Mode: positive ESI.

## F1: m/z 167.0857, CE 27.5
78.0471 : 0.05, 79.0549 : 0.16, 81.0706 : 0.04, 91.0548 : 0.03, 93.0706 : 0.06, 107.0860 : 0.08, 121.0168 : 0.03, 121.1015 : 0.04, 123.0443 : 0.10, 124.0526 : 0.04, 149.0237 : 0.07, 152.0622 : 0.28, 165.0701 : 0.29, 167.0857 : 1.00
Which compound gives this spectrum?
The ion is C13H11+.

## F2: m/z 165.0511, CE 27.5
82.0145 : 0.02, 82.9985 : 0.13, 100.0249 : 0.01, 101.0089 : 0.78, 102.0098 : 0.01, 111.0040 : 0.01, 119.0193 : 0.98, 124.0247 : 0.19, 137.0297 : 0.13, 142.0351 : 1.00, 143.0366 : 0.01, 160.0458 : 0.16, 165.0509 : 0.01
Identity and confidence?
Probably not a sample metabolite as such: magnesium adduct ion, MgC6H9N2O2+.

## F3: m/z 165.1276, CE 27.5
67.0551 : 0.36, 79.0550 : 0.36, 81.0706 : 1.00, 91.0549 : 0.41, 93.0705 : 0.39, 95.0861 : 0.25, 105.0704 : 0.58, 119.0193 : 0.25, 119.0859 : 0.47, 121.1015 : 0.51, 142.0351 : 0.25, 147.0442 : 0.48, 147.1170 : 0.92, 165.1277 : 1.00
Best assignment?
Ion C11H17O+, likely [M+H]+ of C11H16O; structure open.
Candidates for C11H16O [M+H]+, with the chance of each: bicyclo[5.3.1]undec-7-en-2-one, O=C1CCCCC2=CCCC1C2 0.10; something else 0.90
Assigned peaks: 67.0551: C5H7+; 79.0550: C6H7+; 81.0706: C6H9+; 91.0549: C7H7+; 93.0705: C7H9+; 95.0861: C7H11+; 105.0704: C8H9+; 119.0859: C9H11+; 121.1015: C9H13+; 147.1170: C11H15+; 165.1277: precursor

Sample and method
Species named by the depositors: Robinia pseudoacacia
MS platform: Q Exactive
Dataset: Reference metabolome of Robinia pseudoacacia, several tissues, redundant spectra removed
